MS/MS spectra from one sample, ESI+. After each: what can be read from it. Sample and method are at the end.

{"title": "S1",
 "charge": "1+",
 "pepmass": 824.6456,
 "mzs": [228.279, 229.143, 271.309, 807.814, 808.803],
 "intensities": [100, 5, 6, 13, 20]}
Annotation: Tentative composition C44H90NO12+. This scan alone may not settle the call. Some main peaks are unassigned, so the spectrum may be mixed. Elutes at 46.2 min.

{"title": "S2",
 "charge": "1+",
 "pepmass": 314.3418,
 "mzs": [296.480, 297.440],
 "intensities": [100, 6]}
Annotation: Tentative composition C20H44NO+. Elutes at 46.3 min.

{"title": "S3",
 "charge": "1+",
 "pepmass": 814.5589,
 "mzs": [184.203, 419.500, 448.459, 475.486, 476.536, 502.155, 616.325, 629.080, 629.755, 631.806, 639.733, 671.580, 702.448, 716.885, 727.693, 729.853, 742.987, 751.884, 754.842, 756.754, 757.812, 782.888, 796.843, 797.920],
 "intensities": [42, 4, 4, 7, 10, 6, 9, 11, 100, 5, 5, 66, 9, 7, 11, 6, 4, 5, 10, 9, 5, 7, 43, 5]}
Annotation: Tentative composition C44H81NO10P+. Some main peaks are unassigned, so the spectrum may be mixed. Elutes at 46.3 min.

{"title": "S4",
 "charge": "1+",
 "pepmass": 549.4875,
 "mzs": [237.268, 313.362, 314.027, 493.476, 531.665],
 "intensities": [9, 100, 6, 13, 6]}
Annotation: Ion formula C35H65O4+; adduct and structure open. This scan alone may not settle the call. Some main peaks are unassigned, so the spectrum may be mixed. Elutes at 46.5 min.

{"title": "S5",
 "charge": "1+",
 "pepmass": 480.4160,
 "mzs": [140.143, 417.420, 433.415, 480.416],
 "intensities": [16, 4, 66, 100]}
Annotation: Low-mass fragments fit 140.143 C9H18N+. Tentative formulas, best first: C28H54N3O3+ 0.30. Elutes at 46.5 min.

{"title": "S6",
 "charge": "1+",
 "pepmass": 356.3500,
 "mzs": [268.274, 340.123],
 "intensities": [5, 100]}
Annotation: Ion formula C22H46NO2+; adduct and structure open. This scan alone may not settle the call. Some main peaks are unassigned, so the spectrum may be mixed. Elutes at 46.5 min.

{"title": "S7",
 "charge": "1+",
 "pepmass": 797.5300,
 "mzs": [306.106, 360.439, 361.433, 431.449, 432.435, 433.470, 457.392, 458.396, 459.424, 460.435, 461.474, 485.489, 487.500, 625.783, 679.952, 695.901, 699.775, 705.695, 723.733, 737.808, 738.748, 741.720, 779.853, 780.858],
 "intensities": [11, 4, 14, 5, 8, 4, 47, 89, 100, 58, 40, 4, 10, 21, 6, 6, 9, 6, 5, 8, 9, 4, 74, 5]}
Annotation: Tentative composition C44H78O10P+. Another ion of the same compound would help confirm this. Elutes at 46.6 min.

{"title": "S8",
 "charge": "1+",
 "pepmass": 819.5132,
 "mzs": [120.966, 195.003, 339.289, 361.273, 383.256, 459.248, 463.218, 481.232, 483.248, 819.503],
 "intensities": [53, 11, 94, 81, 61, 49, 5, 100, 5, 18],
 "ion": ["", "C3H9NaO6P+", "C21H39O3+", "", "", "", "", "", "", ""]}
Annotation: Likely formula C44H77O10P ([M+Na]+, ion C44H77NaO10P+). Elutes at 46.7 min.

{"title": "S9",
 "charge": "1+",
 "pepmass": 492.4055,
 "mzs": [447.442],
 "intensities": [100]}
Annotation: Tentative composition C30H54NO4+. This scan alone may not settle the call. Some main peaks are unassigned, so the spectrum may be mixed. Elutes at 46.7 min.

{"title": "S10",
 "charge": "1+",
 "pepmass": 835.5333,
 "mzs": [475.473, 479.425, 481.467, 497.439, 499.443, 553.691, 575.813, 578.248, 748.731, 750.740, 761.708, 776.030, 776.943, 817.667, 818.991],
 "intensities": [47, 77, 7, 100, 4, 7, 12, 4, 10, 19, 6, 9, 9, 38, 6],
 "ion": ["", "", "", "C34H57O2+", "", "", "", "", "", "", "", "", "", "", ""]}
Annotation: Tentative composition C48H76NaO10+. This scan alone may not settle the call. Elutes at 46.8 min.

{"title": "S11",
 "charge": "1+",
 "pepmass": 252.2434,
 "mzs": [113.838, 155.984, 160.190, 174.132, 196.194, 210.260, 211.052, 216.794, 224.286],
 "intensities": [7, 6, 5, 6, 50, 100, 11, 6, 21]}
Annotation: Ion formula C15H30N3+; adduct and structure open. This scan alone may not settle the call. Some main peaks are unassigned, so the spectrum may be mixed. Elutes at 46.8 min.

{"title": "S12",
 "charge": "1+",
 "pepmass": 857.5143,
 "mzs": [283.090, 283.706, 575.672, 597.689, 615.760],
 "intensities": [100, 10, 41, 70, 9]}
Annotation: Tentative composition C43H79NaO13P+. This scan alone may not settle the call. Some main peaks are unassigned, so the spectrum may be mixed. Elutes at 46.8 min.

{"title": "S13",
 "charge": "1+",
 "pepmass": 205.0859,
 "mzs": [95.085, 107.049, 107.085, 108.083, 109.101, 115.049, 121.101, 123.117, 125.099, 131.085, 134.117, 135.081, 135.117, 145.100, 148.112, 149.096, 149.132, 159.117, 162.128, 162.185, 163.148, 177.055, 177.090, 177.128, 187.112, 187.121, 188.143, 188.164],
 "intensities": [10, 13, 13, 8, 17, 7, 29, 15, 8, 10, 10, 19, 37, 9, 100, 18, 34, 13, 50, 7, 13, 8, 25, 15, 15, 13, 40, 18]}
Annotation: Tentative composition C12H13O3+. This spectrum alone may not be enough to confirm it. Elutes at 46.8 min.

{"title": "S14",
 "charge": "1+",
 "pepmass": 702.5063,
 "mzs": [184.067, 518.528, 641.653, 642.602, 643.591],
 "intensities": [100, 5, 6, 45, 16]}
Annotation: Tentative composition C38H73NO8P+. This scan alone may not settle the call. Some main peaks are unassigned, so the spectrum may be mixed. Elutes at 46.9 min.

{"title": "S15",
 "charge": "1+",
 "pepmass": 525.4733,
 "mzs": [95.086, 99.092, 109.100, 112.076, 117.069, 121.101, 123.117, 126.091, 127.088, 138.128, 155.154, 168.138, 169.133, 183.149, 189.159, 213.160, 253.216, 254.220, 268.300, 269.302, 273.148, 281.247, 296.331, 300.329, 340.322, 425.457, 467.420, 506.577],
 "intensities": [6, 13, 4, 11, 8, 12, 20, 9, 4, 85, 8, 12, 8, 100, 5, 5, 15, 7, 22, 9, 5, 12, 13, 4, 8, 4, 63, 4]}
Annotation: Low-mass fragments fit 155.154 C9H19N2+, 138.128 C9H16N+, 123.117 C9H15+, 121.101 C9H13+, 117.069 C9H9+, 99.092 C5H11N2+, 95.086 C7H11+. Tentative formulas, best first: C30H61N4O3+ 0.19. Elutes at 47.0 min.

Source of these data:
Sample origin: Homo sapiens
Acquired on: LTQ Orbitrap Velos
Preparation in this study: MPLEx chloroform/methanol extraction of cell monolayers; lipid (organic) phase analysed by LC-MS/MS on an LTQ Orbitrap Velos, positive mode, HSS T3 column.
Sample metadata: time: 48 h; method: lipidomics LC-MS/MS positive mode, HSS T3 column, LTQ Orbitrap Velos; treatment: mock infection; material: primary human airway epithelial cells
Dataset: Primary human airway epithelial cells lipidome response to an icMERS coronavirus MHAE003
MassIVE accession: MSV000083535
